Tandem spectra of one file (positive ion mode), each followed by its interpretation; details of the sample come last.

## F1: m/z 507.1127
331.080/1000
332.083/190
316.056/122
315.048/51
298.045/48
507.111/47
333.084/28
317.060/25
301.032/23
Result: C23H23O13+; most likely C23H22O13 as [M+H]+. No structure assigned. Class: Flavonoids. Eluted at 4.3 min.
Peak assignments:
- 315.048: C16H11O7+ (C7H12O6 lost)
- 331.080: C17H15O7+ (C6H8O6 lost)
- 507.111: C23H23O13+ (precursor)
Possible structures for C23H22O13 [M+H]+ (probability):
- 7-GlcA tricin, COc1cc(-c2cc(=O)c3c(O)cc(OC4OC(C(=O)O)C(O)C(O)C4O)cc3o2)cc(OC)c1O, p=13%
- none of these, p=87%

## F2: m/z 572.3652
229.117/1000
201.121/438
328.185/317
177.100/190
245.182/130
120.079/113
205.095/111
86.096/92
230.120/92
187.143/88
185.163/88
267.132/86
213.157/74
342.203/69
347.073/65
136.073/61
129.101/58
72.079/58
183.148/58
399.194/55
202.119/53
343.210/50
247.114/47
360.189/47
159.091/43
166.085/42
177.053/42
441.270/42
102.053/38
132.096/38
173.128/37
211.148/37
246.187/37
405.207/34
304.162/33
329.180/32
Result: By mass alone: 86.096 C5H12N+, 72.079 C4H10N+. Eluted at 4.2 min.

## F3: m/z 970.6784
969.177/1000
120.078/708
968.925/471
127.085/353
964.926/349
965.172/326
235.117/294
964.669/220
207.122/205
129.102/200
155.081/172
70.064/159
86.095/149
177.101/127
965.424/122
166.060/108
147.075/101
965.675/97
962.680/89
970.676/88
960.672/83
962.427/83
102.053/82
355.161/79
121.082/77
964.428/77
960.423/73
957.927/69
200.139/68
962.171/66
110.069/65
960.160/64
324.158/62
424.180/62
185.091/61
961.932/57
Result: By mass alone: 102.053 C4H8NO2+, 86.095 C5H12N+, 70.064 C4H8N+. Eluted at 4.4 min.

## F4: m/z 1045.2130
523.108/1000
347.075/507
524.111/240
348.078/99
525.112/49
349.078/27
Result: Tentative composition C46H45O28+. This ion alone may not settle the call. Some main peaks are unassigned, so the spectrum may be mixed. Eluted at 4.2 min.

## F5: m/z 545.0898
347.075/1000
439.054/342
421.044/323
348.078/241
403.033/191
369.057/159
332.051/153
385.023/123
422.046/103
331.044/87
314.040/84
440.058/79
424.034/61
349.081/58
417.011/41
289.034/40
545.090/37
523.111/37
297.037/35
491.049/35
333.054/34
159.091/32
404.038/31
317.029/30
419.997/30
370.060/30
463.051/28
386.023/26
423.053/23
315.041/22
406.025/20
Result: Tentative composition C23H22NaO14+. This ion alone may not settle the call. Eluted at 4.2 min.
Peak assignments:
- 421.044: C20H14NaO9+ (C3H8O5 lost)
- 439.054: C20H16NaO10+ (C3H6O4 lost)
- 545.090: C23H22NaO14+ (precursor)

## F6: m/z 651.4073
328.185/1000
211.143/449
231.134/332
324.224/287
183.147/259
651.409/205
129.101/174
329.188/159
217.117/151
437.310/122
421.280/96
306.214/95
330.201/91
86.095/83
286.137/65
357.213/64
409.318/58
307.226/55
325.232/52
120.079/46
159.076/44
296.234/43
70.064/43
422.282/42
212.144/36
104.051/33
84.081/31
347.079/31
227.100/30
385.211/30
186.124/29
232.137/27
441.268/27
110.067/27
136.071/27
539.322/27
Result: Tentative composition C32H55N6O8+. This ion alone may not settle the call. Eluted at 4.2 min.
Peak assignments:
- 70.064: C4H8N+
- 86.095: C5H12N+
- 120.079: C8H10N+
- 129.101: C6H13N2O+
- 159.076: C6H11N2O3+
- 183.147: C10H19N2O+
- 211.143: C11H19N2O2+
- 286.137: C12H20N3O5+
- 296.234: C21H30N+
- 306.214: C17H28N3O2+
- 421.280: C22H37N4O4+

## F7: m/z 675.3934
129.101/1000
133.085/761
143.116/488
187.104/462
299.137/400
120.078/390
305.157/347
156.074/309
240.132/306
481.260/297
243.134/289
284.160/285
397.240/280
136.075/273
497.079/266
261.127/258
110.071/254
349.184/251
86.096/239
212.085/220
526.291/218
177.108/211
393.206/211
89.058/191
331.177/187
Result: By mass alone: 89.058 C4H9O2+, 86.096 C5H12N+. Eluted at 4.4 min.

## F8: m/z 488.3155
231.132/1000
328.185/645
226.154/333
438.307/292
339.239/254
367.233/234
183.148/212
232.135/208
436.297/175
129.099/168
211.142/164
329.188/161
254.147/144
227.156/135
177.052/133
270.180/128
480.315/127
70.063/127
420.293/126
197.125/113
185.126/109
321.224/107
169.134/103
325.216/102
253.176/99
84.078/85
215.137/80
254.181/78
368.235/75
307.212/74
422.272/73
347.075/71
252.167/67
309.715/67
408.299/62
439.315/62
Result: By mass alone: 84.078 C5H10N+, 70.063 C4H8N+. Eluted at 4.2 min.

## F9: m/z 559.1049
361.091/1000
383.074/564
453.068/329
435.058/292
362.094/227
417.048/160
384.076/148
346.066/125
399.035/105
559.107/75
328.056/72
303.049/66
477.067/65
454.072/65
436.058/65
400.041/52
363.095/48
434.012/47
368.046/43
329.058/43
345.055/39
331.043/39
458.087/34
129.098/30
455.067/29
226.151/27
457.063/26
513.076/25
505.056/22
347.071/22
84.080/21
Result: C24H24NaO14+; most likely C24H24O14 as [M+Na]+. No structure assigned. Eluted at 4.4 min.

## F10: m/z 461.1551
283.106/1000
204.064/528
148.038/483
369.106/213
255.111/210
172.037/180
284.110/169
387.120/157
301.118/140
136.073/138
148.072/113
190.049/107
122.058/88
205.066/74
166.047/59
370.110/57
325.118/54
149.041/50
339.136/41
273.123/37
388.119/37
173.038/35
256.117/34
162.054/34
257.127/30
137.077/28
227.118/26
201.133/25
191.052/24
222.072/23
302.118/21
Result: C22H25N2O9+; most likely C22H24N2O9 as [M+H]+. No structure assigned. Eluted at 4.3 min.
Peak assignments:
- 122.058: C7H8NO+
- 136.073: C8H10NO+
- 148.038: C8H6NO2+
- 166.047: C8H8NO3+
- 172.037: C10H6NO2+
- 190.049: C10H8NO3+
- 204.064: C11H10NO3+
- 369.106: C19H17N2O6+ (C3H8O3 lost)

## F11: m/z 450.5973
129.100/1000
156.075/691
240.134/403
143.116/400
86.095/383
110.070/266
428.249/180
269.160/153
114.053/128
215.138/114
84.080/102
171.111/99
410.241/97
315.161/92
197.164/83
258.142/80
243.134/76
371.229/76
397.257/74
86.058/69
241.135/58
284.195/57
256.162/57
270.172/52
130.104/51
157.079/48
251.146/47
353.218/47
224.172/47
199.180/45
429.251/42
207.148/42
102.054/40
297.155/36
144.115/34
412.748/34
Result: By mass alone: 86.095 C5H12N+, 86.058 C4H8NO+, 84.080 C5H10N+. Eluted at 4.4 min.

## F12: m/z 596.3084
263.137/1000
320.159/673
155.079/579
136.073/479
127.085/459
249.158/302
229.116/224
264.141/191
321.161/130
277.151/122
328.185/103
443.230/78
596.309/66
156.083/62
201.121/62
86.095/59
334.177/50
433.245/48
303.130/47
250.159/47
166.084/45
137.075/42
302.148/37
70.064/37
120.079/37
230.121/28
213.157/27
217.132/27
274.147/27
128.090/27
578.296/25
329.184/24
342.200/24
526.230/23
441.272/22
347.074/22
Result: Candidate ion formulas, none certain: C36H42N3O5+ 0.17. By mass alone: 86.095 C5H12N+. Eluted at 4.2 min.

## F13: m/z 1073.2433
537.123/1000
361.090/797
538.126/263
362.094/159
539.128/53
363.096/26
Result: Tentative composition C48H49O28+. This ion alone may not settle the call. Some main peaks are unassigned, so the spectrum may be mixed. Eluted at 4.4 min.

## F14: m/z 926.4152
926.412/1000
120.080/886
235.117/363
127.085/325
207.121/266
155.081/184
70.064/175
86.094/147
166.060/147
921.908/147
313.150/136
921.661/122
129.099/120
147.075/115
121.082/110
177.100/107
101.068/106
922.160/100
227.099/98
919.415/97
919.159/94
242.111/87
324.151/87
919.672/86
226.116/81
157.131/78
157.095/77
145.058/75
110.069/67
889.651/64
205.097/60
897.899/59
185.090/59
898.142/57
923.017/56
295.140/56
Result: By mass alone: 145.058 C5H9N2O3+, 86.094 C5H12N+, 70.064 C4H8N+. Eluted at 4.4 min.

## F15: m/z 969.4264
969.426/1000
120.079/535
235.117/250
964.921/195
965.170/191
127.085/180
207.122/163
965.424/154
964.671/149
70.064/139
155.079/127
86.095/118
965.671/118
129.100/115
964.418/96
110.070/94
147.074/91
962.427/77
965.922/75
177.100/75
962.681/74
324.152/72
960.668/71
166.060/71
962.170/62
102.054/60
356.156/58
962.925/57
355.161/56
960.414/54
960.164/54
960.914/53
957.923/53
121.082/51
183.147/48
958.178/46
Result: By mass alone: 102.054 C4H8NO2+, 86.095 C5H12N+, 70.064 C4H8N+. Eluted at 4.4 min.

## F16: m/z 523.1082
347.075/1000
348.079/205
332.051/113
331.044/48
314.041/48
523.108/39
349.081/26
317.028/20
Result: Tentative composition C23H23O14+. This scan alone may not settle the call. Eluted at 4.2 min.

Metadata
Source given for the study: food metagenome
MS platform: maXis
Material: food and beverage
Method: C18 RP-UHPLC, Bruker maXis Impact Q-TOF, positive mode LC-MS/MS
Extract: ethanol
Project: Global Foodomics dataset 3500
